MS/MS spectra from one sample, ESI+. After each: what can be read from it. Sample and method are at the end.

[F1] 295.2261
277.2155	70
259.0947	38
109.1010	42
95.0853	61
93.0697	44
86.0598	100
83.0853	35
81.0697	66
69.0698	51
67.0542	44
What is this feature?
The ion is C18H31O3+. Retention time: 6.2 min.
Fragment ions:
277.2155 C18H29O2+ (H2O lost)
109.1010 C8H13+ (C10H18O3 lost)
95.0853 C7H11+
93.0697 C7H9+
83.0853 C6H11+
81.0697 C6H9+
69.0698 C5H9+
67.0542 C5H7+

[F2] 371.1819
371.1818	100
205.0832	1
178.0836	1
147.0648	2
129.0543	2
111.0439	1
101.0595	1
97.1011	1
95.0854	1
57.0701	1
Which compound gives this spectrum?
Likely formula C20H28O5 ([M+Na]+, ion C20H28NaO5+). A better scan would help confirm this. Retention time: 6.0 min.
Fragment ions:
371.1818 precursor
205.0832 C10H14NaO3+ (C10H14O2 lost)
147.0648 C6H11O4+
129.0543 C6H9O3+
111.0439 C6H7O2+
101.0595 C5H9O2+
97.1011 C7H13+
95.0854 C7H11+
57.0701 C4H9+

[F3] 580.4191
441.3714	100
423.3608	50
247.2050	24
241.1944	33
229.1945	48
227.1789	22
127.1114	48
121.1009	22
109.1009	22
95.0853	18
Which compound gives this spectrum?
Ion formula probably C33H58NO7+. Retention time: 6.1 min.
Fragment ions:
441.3714 C30H49O2+ (C3H9NO5 lost)
423.3608 C30H47O+ (C3H11NO6 lost)
247.2050 C17H27O+
241.1944 C18H25+
229.1945 C17H25+
227.1789 C17H23+
127.1114 C8H15O+
121.1009 C9H13+
109.1009 C8H13+
95.0853 C7H11+

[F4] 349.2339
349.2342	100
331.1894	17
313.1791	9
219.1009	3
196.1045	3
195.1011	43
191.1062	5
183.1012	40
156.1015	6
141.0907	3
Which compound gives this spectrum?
Ion formula probably C19H34NaO4+. Retention time: 6.1 min.
Fragment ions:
349.2342 precursor
195.1011 C11H15O3+ (C8H19NaO lost)
191.1062 C12H15O2+ (C7H19NaO2 lost)
183.1012 C10H15O3+ (C9H19NaO lost)
141.0907 C8H13O2+

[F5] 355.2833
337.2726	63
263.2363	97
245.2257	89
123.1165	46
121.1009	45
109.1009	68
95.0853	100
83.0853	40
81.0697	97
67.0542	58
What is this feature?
Likely formula C21H38O4 ([M+H]+, ion C21H39O4+). Retention time: 6.0 min.
Fragment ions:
337.2726 C21H37O3+ (H2O lost)
263.2363 C18H31O+ (C3H8O3 lost)
245.2257 C18H29+ (C3H10O4 lost)
123.1165 C9H15+
121.1009 C9H13+
109.1009 C8H13+
95.0853 C7H11+
83.0853 C6H11+
81.0697 C6H9+
67.0542 C5H7+

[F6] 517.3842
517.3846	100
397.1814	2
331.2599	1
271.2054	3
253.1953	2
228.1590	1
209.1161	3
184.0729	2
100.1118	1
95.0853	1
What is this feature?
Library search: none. No confident formula. Low-mass fragments fit 100.1118 C6H14N+, 95.0853 C7H11+. Retention time: 6.1 min.

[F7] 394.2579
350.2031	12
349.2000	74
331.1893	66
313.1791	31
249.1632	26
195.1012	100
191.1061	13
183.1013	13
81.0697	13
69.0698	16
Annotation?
Ion formula probably C22H36NO5+. Retention time: 6.0 min.
Fragment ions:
349.2000 C20H29O5+ (C2H7N lost)
331.1893 C20H27O4+ (C2H9NO lost)
313.1791 C20H25O3+ (C2H11NO2 lost)
249.1632 C19H21+ (C3H15NO5 lost)
195.1012 C11H15O3+ (C11H21NO2 lost)
191.1061 C12H15O2+
183.1013 C10H15O3+
81.0697 C6H9+
69.0698 C5H9+

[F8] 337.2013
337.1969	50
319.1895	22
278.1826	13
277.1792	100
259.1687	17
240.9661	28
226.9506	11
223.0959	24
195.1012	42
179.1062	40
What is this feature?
Likely formula C19H28O5 ([M+H]+, ion C19H29O5+). Retention time: 5.8 min.
Fragment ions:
337.1969 precursor
319.1895 C19H27O4+ (H2O lost)
277.1792 C17H25O3+ (C2H4O2 lost)
259.1687 C17H23O2+ (C2H6O3 lost)
223.0959 C12H15O4+ (C7H14O lost)
195.1012 C11H15O3+ (C8H14O2 lost)
179.1062 C11H15O2+ (C8H14O3 lost)

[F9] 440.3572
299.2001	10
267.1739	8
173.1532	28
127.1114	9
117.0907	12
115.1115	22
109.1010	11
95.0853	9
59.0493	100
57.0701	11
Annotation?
Likely formula C22H46O7 ([M+NH4]+, ion C22H50NO7+). Likely class: Organooxygen compounds. A better scan would help confirm this. Retention time: 6.2 min.
Possible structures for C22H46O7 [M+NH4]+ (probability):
0.24 CCCCOCC(C)OCC(C)OCC(C)OCC(C)OCC(C)OCC(C)O
0.14 CCCCOC(C)COC(C)COC(C)COC(C)COC(C)COC(C)CO
0.03 CC(C)COC(C)COC(C)COC(C)COC(C)COC(C)COC(C)CO
0.59 something else
Fragment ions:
173.1532 C10H21O2+
127.1114 C8H15O+
117.0907 C6H13O2+
115.1115 C7H15O+
109.1010 C8H13+
95.0853 C7H11+
59.0493 C3H7O+
57.0701 C4H9+

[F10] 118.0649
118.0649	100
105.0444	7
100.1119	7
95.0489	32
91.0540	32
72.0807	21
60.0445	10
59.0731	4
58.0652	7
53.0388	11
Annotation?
Ion formula probably C8H8N+. Retention time: 6.0 min.

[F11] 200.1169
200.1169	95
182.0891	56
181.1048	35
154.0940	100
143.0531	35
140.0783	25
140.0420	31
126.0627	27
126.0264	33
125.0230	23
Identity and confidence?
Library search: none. No confident formula. Retention time: 6.3 min.

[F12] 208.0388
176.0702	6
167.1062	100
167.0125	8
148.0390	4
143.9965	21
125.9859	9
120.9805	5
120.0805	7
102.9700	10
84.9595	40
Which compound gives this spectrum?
Reads as calcium adduct ion (CaC7H10N3O2+). Retention time: 5.9 min.

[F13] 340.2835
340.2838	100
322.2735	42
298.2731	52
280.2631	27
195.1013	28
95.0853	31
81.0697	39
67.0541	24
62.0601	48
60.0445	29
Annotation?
Tentatively the lipid NAE 18:2;O (C20H37NO3, [M+H]+). Retention time: 6.1 min.
Fragment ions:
340.2838 precursor
322.2735 C20H36NO2+ (H2O lost)
298.2731 C18H36NO2+ (C2H2O lost)
280.2631 C18H34NO+ (C2H4O2 lost)
95.0853 C7H11+
81.0697 C6H9+
67.0541 C5H7+
62.0601 C2H8NO+
60.0445 C2H6NO+

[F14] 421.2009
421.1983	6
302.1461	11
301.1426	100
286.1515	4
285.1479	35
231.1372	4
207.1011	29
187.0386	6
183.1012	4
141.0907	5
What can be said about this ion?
Ion formula probably C26H29O5+. Retention time: 5.9 min.
Fragment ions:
421.1983 precursor
301.1426 C18H21O4+ (C8H8O lost)
285.1479 C18H21O3+ (C8H8O2 lost)
207.1011 C12H15O3+
187.0386 C11H7O3+
183.1012 C10H15O3+
141.0907 C8H13O2+

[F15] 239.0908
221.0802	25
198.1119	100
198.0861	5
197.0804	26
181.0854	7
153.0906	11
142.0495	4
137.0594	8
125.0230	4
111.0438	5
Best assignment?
Likely formula C12H14O5 ([M+H]+, ion C12H15O5+). Much of the strong signal is not assigned to this ion. Retention time: 5.8 min.

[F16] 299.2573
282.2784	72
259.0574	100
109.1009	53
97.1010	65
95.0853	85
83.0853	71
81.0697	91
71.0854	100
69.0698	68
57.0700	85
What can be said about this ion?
Likely formula C18H34O3 ([M+H]+, ion C18H35O3+). Likely class: Fatty Acyls. Retention time: 6.2 min.
Possible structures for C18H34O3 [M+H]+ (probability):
0.46 9-Oxooctadecanoic acid, CCCCCCCCCC(=O)CCCCCCCC(=O)O
0.05 10-Oxooctadecanoic acid, CCCCCCCCC(=O)CCCCCCCCC(=O)O
0.04 FA 18:1+1O, CCCCCCCCC1OC1CCCCCCCC(=O)O
0.45 something else
Fragment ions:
109.1009 C8H13+ (C10H22O3 lost)
97.1010 C7H13+
95.0853 C7H11+
83.0853 C6H11+
81.0697 C6H9+
71.0854 C5H11+
69.0698 C5H9+
57.0700 C4H9+

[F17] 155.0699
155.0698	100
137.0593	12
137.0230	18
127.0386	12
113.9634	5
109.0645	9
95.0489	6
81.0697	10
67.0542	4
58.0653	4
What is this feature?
Likely formula C8H10O3 ([M+H]+, ion C8H11O3+). Retention time: 6.1 min.
Fragment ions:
155.0698 precursor
137.0593 C8H9O2+ (H2O lost)
127.0386 C6H7O3+ (C2H4 lost)
109.0645 C7H9O+ (CH2O2 lost)
95.0489 C6H7O+ (C2H4O2 lost)
81.0697 C6H9+ (C2H2O3 lost)
67.0542 C5H7+ (C3H4O3 lost)

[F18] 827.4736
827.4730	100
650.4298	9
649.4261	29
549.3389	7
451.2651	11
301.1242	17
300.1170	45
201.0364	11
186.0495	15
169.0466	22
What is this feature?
Likely formula C41H72O15 ([M+Na]+, ion C41H72NaO15+). Retention time: 6.2 min.
Possible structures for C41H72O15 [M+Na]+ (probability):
0.04 CCC(C)CC(C)C=C(C)C(OC1OC(CO)C(O)C(O)C1O)C(C)C=C(C)C(O)C(C)C=C(C)C(O)C(C)C=C(C)C(=O)OC(C(O)CO)C(O)C(O)CO
0.04 CCC(C)CC(C)C=C(C)C(OC1OC(CO)C(O)C(O)C1O)C(C)C=C(C)C(O)C(C)C=C(C)C(O)C(C)C=C(C)C(=O)OC(CO)C(O)C(O)C(O)CO
0.04 CCC(C)CC(C)C=C(C)C(OC1OC(CO)C(O)C(O)C1O)C(C)C=C(C)C(O)C(C)C=C(C)C(O)C(C)C=C(C)C(=O)OCC(O)C(O)C(O)C(O)CO
0.88 something else
Fragment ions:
827.4730 precursor
649.4261 C35H62NaO9+ (C6H10O6 lost)
549.3389 C29H50NaO8+
451.2651 C23H40NaO7+
301.1242 C12H22NaO7+
201.0364 C6H10NaO6+
169.0466 C6H10NaO4+

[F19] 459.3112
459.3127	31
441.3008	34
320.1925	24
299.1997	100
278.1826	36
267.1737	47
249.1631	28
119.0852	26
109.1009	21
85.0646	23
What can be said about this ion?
Likely formula C28H42O5 ([M+H]+, ion C28H43O5+). Retention time: 6.3 min.
Fragment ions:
459.3127 precursor
299.1997 C20H27O2+ (C8H16O3 lost)
267.1737 C19H23O+ (C9H20O4 lost)
249.1631 C19H21+
119.0852 C9H11+
109.1009 C8H13+
85.0646 C5H9O+

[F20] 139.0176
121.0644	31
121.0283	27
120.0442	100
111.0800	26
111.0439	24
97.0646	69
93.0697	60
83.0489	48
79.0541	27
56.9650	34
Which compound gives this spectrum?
Reads as calcium adduct ion (CaC4H7N2O+). A better scan would help confirm this. Retention time: 6.1 min.

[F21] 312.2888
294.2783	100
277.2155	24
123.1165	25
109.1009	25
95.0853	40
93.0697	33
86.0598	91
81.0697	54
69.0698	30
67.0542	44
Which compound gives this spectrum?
Tentatively the lipid SPB 19:2;O2 (C19H37NO2, [M+H]+). Retention time: 6.1 min.
Fragment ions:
294.2783 C19H36NO+ (H2O lost)
123.1165 C9H15+ (C10H23NO2 lost)
109.1009 C8H13+
95.0853 C7H11+
93.0697 C7H9+
86.0598 C4H8NO+
81.0697 C6H9+
69.0698 C5H9+
67.0542 C5H7+

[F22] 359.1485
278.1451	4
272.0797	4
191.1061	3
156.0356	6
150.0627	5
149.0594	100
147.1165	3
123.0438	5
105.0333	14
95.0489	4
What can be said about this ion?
Tentatively Triethylene glycol dibenzoate, O=C(OCCOCCOCCOC(=O)c1ccccc1)c1ccccc1 (C20H22O6, [M+H]+). Retention time: 6.0 min.
Possible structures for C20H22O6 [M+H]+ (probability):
0.58 Triethylene glycol dibenzoate, O=C(OCCOCCOCCOC(=O)c1ccccc1)c1ccccc1
0.42 something else
Fragment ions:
149.0594 C9H9O2+
123.0438 C7H7O2+
105.0333 C7H5O+

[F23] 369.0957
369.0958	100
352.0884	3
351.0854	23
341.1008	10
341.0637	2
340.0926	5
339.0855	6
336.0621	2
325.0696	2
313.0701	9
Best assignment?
Likely formula C20H16O7 ([M+H]+, ion C20H17O7+). Likely class: Anthracenes. Retention time: 5.8 min.
Possible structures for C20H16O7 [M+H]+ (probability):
0.07 COc1cc(O)c2c(c1)C(=O)c1cc(OC)c3c(c1C2=O)OC1OCCC31
0.04 6,8-O-Dimethylversicolorin B, COc1cc(OC)c2c(c1)C(=O)c1cc3c(c(O)c1C2=O)C1CCOC1O3
0.03 Aversin, COc1cc(O)c2c(c1)C(=O)c1cc3c(c(OC)c1C2=O)C1CCOC1O3
0.86 something else
Fragment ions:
369.0958 precursor
351.0854 C20H15O6+ (H2O lost)
341.1008 C19H17O6+ (CO lost)
341.0637 C18H13O7+ (C2H4 lost)
340.0926 C19H16O6+•
339.0855 C19H15O6+ (CH2O lost)
325.0696 C18H13O6+ (C2H4O lost)
313.0701 C17H13O6+ (C3H4O lost)

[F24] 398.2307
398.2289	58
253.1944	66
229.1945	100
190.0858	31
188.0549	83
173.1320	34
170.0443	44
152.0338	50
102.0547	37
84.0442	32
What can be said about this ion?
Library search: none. No confident formula. Low-mass fragments fit 173.1320 C13H17+, 102.0547 C4H8NO2+, 84.0442 C4H6NO+. Retention time: 6.1 min.

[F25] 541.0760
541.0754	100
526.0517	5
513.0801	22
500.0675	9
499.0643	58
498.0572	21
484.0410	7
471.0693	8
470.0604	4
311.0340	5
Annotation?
Likely formula C29H16O11 ([M+H]+, ion C29H17O11+). Retention time: 5.9 min.
Fragment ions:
541.0754 precursor
513.0801 C28H17O10+ (CO lost)
499.0643 C27H15O10+ (C2H2O lost)
498.0572 C27H14O10+•
471.0693 C26H15O9+ (C3H2O2 lost)

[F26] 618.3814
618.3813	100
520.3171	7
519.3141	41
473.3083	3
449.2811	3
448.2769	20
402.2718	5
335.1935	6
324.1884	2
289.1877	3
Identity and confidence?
Likely formula C30H53N5O7 ([M+Na]+, ion C30H53N5NaO7+). Likely class: Peptidomimetics. Retention time: 6.0 min.
Possible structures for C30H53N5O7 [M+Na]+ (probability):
0.18 Isariin B, CCCCCCC1CC(=O)NCC(=O)NC(C(C)C)C(=O)NC(CC(C)C)C(=O)NC(C)C(=O)NC(C(C)C)C(=O)O1
0.10 CCCCC(C)C1CC(=O)NCC(=O)NC(C(C)C)C(=O)NC(CC(C)C)C(=O)NC(C)C(=O)NC(C(C)C)C(=O)O1
0.72 something else
Fragment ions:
618.3813 precursor
519.3141 C25H44N4NaO6+ (C5H9NO lost)
473.3083 C24H42N4NaO4+ (C6H11NO3 lost)
335.1935 C16H28N2NaO4+
324.1884 C14H27N3NaO4+
289.1877 C15H26N2NaO2+

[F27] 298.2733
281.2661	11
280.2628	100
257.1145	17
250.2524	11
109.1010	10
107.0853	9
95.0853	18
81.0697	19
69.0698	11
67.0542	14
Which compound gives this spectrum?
Tentatively the lipid SPB 18:2;O2 (C18H35NO2, [M+H]+). Retention time: 5.9 min.
Fragment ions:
280.2628 C18H34NO+ (H2O lost)
250.2524 C17H32N+ (CH4O2 lost)
109.1010 C8H13+ (C10H23NO2 lost)
107.0853 C8H11+ (C10H25NO2 lost)
95.0853 C7H11+
81.0697 C6H9+
69.0698 C5H9+
67.0542 C5H7+

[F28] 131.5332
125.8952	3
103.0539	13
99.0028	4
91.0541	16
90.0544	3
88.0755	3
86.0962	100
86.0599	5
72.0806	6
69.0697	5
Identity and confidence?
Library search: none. No confident formula. Retention time: 6.2 min.

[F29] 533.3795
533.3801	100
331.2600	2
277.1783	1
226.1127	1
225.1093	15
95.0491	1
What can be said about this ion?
Likely formula C30H54O6 ([M+Na]+, ion C30H54NaO6+). Retention time: 6.0 min.
Fragment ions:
533.3801 precursor
331.2600 C20H36NaO2+
225.1093 C10H18NaO4+

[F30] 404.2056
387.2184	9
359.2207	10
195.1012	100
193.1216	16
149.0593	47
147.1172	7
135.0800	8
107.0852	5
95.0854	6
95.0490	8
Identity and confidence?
Ion formula probably C22H30NO6+. A better scan would help confirm this. Retention time: 6.0 min.
Fragment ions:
195.1012 C11H15O3+
193.1216 C12H17O2+
149.0593 C9H9O2+
147.1172 C11H15+
135.0800 C9H11O+
107.0852 C8H11+
95.0854 C7H11+
95.0490 C6H7O+

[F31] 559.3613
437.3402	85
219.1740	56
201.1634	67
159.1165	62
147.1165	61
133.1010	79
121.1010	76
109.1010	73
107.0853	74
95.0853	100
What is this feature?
Ion formula probably C33H51O7+. Retention time: 5.8 min.
Fragment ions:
437.3402 C30H45O2+ (C3H6O5 lost)
219.1740 C15H23O+
201.1634 C15H21+
159.1165 C12H15+
147.1165 C11H15+
133.1010 C10H13+
121.1010 C9H13+
109.1010 C8H13+
107.0853 C8H11+
95.0853 C7H11+

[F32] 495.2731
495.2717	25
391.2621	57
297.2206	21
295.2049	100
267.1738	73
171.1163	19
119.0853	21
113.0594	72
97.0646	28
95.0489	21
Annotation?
Ion formula probably C30H39O6+. This ion alone may not settle the call. Retention time: 5.8 min.
Fragment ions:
495.2717 precursor
391.2621 C27H35O2+ (C3H4O4 lost)
297.2206 C21H29O+ (C9H10O5 lost)
295.2049 C21H27O+
267.1738 C19H23O+
171.1163 C13H15+
119.0853 C9H11+
113.0594 C6H9O2+
97.0646 C6H9O+
95.0489 C6H7O+

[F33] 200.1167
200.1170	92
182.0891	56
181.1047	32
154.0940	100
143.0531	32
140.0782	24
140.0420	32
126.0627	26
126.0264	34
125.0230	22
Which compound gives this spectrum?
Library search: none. No confident formula. Retention time: 5.8 min.

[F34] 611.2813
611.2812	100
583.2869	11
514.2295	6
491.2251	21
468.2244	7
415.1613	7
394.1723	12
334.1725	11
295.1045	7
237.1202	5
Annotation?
Ion formula probably C33H40N4NaO6+. Retention time: 6.2 min.
Possible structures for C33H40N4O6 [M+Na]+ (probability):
0.13 CC(C)C1NC(=O)C2CCCN2C(=O)C(Cc2ccccc2)NC(=O)C(Cc2ccccc2)OC(=O)C2CCCN2C1=O (in silico)
0.87 something else
Fragment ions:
611.2812 precursor
583.2869 C32H40N4NaO5+ (CO lost)
514.2295 C28H33N3NaO5+ (C5H7NO lost)
491.2251 C25H32N4NaO5+ (C8H8O lost)
468.2244 C27H31N3NaO3+ (C6H9NO3 lost)
394.1723 C20H25N3NaO4+
334.1725 C15H25N3NaO4+
295.1045 C15H16N2NaO3+
237.1202 C10H18N2NaO3+

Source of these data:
Organism or sample type: Alternaria
Acquired on: Q Exactive
Material: fungal culture extract
Extract: ethyl acetate
Time: 3 weeks
Method: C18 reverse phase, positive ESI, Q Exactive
Title: Chemical and Genetic Fungal Diversity
Keywords: LCMS, ALTERNARIA
